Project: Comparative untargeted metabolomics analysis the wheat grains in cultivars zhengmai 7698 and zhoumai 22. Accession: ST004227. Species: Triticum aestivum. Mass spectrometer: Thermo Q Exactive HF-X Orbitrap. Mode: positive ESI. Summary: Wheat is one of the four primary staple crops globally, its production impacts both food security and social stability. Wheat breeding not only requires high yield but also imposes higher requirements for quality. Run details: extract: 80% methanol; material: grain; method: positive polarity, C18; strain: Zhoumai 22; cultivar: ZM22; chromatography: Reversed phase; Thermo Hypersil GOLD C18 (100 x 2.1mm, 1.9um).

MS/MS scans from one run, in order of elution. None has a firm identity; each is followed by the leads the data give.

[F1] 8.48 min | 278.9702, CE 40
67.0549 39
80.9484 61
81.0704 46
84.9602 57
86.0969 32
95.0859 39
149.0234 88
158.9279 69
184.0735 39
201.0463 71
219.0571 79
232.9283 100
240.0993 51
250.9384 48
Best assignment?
Mass differences fit C2H6O to 232.9283. Small ions: 67.0549 C5H7+. The spectrum may be mixed.

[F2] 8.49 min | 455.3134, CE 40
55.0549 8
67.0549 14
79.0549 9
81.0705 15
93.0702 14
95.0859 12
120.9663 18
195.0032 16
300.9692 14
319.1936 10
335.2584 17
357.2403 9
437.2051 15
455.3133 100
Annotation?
Small ions: 95.0859 C7H11+, 93.0702 C7H9+, 81.0705 C6H9+, 79.0549 C6H7+, 67.0549 C5H7+, 55.0549 C4H7+. The spectrum may be mixed.

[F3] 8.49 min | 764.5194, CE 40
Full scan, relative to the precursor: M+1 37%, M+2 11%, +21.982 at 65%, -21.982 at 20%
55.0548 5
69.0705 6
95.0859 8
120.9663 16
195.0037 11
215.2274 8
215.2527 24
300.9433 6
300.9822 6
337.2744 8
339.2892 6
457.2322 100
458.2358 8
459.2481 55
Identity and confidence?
Small ions: 95.0859 C7H11+, 69.0705 C5H9+.

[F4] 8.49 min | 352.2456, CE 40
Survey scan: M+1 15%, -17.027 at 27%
67.0550 53 C5H7+
79.0548 28 C6H7+
81.0191 32 CH5O4+
81.0705 71 C6H9+
90.9772 31
93.0703 42 C7H9+
95.0860 57 C7H11+
107.0859 31 C8H11+
109.1017 27 C8H13+
135.1172 31 C10H15+
236.1622 37 C12H23NNaO2+
243.2114 25
261.2216 100 C18H29O+ loss of H6NNaO3
300.9642 38
Best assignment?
Ion formula probably C18H35NNaO4+. This ion alone may not settle the call. (p = 0.79)

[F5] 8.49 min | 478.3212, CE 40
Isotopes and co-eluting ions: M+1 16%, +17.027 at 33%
86.0970 8 C5H12N+
125.0001 3
163.0155 3
217.0726 4
285.1385 3 C20H17N2+
329.2000 2
337.2651 2 C23H33N2+
343.2223 3
390.1969 3
405.2209 4
434.2591 19 C30H32N3+ loss of C3H8
448.2750 2 C31H34N3+ loss of C2H6
449.2824 3 C31H35N3+•
478.3234 100 C33H40N3+ (precursor)
Annotation?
Tentatively CCN=C1C=CC(=C(c2ccc(N(CC)CC)cc2)c2ccc(N(CC)CC)cc2)c2ccccc21 (C33H39N3, [M+H]+). (p = 0.68).
Candidates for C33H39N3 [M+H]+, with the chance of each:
0.68 CCN=C1C=CC(=C(c2ccc(N(CC)CC)cc2)c2ccc(N(CC)CC)cc2)c2ccccc21
0.32 other

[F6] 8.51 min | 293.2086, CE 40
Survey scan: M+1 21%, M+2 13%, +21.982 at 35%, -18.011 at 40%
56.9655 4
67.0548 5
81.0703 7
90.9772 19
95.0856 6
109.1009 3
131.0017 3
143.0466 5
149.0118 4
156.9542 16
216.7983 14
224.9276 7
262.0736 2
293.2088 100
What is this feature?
Ion formula probably C16H30NaO3+. This ion alone may not settle the call.

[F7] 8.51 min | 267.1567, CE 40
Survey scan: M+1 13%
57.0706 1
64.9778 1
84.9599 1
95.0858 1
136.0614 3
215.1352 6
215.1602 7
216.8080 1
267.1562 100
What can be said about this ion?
Ion formula C13H24NaO4+; adduct and structure open. This scan alone may not settle the call.

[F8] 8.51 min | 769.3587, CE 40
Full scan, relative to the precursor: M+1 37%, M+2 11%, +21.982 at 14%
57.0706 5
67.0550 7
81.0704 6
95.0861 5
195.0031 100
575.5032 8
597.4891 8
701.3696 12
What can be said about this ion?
Small ions: 95.0861 C7H11+, 81.0704 C6H9+, 67.0550 C5H7+.

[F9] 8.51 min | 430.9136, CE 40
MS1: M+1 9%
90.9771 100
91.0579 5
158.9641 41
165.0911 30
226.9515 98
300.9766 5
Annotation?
Reads as inorganic or metal-containing ion. (p = 0.80)

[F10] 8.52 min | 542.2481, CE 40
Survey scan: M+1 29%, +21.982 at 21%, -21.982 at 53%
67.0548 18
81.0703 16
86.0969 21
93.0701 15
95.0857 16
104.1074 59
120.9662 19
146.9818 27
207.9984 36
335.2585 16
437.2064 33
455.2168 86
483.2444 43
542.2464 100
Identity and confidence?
Small ions: 104.1074 C5H14NO+, 95.0857 C7H11+, 93.0701 C7H9+, 86.0969 C5H12N+, 81.0703 C6H9+, 67.0548 C5H7+. Commonly read as 104.1074 (choline), though other structures fit.

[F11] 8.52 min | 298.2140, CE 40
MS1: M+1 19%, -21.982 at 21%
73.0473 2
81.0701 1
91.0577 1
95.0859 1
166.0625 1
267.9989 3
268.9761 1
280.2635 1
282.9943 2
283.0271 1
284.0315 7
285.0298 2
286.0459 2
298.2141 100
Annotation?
Ion formula C18H29NNaO+; adduct and structure open. This ion alone may not settle the call.

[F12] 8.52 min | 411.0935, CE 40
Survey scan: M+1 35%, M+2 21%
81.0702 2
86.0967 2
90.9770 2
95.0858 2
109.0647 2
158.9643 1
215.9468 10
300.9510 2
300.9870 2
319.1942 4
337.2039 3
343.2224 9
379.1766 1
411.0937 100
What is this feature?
Small ions: 95.0858 C7H11+, 86.0967 C5H12N+, 81.0702 C6H9+. Commonly read as 86.0967 (leucine or isoleucine immonium), though other structures fit.

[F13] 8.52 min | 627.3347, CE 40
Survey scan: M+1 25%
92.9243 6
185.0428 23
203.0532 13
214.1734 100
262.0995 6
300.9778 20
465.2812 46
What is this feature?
C30H52NaO12+; most likely C30H52O12 as [M+Na]+. No structure assigned.

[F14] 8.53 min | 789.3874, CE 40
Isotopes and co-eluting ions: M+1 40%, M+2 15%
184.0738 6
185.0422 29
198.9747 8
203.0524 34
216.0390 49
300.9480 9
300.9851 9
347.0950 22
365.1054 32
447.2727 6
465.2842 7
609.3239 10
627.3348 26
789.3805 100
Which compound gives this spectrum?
Mass differences fit C6H10O5 to 627.3348, C6H12O6 to 609.3239, C12H20O10 to 465.2842.

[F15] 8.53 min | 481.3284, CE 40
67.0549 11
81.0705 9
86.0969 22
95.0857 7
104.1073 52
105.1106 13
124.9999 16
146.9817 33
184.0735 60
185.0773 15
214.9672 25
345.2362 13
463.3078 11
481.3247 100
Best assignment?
Small ions: 104.1073 C5H14NO+, 95.0857 C7H11+, 86.0969 C5H12N+, 81.0705 C6H9+, 67.0549 C5H7+. Commonly read as 104.1073 (choline), though other structures fit. The spectrum may be mixed.

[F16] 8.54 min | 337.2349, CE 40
55.0550 43 C4H7+
57.0343 32 C3H5O+
67.0549 79 C5H7+
69.0705 49 C5H9+
81.0705 100 C6H9+
83.0861 30 C6H11+
84.9603 23
93.0704 23 C7H9+
95.0860 86 C7H11+
97.1016 20 C7H13+
109.1016 42 C8H13+
291.1827 29
309.1931 58
337.2344 40 C18H34NaO4+ (precursor)
Identity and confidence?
Ion formula probably C18H34NaO4+. (p = 0.53) The spectrum may be mixed.

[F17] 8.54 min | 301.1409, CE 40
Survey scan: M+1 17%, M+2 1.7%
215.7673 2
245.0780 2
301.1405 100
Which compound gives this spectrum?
Ion formula probably C16H22NaO4+. This scan alone may not settle the call.

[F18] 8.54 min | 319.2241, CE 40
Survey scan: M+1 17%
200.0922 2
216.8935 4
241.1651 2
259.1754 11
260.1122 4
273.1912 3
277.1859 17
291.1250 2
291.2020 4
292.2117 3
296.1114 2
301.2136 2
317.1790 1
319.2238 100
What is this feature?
Ion formula C18H32NaO3+; adduct and structure open. Possibly formed in the source.

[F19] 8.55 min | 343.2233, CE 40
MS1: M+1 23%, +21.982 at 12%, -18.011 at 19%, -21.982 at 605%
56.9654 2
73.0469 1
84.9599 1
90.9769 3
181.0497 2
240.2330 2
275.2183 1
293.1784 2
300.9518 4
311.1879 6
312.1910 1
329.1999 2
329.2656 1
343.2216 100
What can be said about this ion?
No annotation.

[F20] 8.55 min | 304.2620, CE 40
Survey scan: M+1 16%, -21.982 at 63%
55.0550 4 C4H7+
56.9655 5
67.0549 8 C5H7+
79.0548 3 C6H7+
81.0705 7 C6H9+
90.9771 3
93.0704 4 C7H9+
95.0859 5 C7H11+
98.0604 9 C5H8NO+
257.1429 3
258.1459 15
275.1539 3
276.1565 16
304.2630 100 C20H34NO+ (precursor)
What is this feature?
Ion formula probably C20H34NO+. (p = 0.59).
Candidates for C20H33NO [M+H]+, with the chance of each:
0.12 CCC=CCC=CCC=CCCCCCCCC1=NCCO1 (in silico)
0.88 other

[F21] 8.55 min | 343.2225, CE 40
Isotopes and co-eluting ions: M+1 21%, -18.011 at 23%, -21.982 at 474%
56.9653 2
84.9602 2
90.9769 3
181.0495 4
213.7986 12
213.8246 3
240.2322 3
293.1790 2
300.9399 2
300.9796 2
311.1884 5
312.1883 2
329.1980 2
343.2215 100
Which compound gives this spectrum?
No annotation.

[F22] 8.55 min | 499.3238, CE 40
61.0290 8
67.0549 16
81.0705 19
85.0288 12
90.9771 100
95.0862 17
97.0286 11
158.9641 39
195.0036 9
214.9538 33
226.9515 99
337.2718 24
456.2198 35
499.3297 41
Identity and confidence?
Small ions: 97.0286 C5H5O2+, 95.0862 C7H11+, 85.0288 C4H5O2+, 81.0705 C6H9+, 67.0549 C5H7+, 61.0290 C2H5O2+. The spectrum may be mixed.

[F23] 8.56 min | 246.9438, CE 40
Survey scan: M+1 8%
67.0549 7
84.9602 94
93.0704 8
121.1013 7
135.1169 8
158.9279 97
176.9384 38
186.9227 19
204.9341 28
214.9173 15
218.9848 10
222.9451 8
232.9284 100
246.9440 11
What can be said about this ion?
Reads as inorganic or metal-containing ion. (p = 0.80)

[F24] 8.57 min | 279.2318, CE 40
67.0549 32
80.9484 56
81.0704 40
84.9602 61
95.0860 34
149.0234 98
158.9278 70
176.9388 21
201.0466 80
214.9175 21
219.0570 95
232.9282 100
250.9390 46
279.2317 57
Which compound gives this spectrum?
Ion formula probably C18H31O2+. Some main peaks are unassigned, so the spectrum may be mixed. The spectrum may be mixed.

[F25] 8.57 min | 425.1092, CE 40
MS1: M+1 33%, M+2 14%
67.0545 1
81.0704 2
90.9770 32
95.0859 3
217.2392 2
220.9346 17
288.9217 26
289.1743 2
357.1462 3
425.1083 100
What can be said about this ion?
Small ions: 95.0859 C7H11+, 81.0704 C6H9+.

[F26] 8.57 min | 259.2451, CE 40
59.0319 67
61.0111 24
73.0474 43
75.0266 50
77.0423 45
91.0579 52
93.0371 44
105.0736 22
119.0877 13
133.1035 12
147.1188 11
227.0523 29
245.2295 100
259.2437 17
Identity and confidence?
Not annotated. The spectrum may be mixed.

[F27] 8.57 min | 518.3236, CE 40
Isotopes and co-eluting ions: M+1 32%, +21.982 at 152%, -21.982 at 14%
60.0815 4 C3H10N+
86.0969 25 C5H12N+
104.1074 18 C5H14NO+
125.0000 17 C2H6O4P+
184.0735 100 C5H15NO4P+
216.2448 6
459.2478 6
Identity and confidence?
Likely the lipid LPC 18:3 (C26H48NO7P, [M+H]+). This ion alone may not settle the call. (p = 0.83)

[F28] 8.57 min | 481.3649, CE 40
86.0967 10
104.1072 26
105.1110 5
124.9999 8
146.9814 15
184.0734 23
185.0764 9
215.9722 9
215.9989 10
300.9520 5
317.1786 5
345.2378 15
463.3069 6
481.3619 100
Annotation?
Small ions: 104.1072 C5H14NO+, 86.0967 C5H12N+. Commonly read as 104.1072 (choline), though other structures fit. The spectrum may be mixed.

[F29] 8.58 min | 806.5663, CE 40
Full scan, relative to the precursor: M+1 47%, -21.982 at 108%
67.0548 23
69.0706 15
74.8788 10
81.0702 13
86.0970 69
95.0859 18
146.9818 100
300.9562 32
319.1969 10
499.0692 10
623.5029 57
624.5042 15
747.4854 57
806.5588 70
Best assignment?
Small ions: 95.0859 C7H11+, 86.0970 C5H12N+, 81.0702 C6H9+, 69.0706 C5H9+, 67.0548 C5H7+. Commonly read as 86.0970 (leucine or isoleucine immonium), though other structures fit.
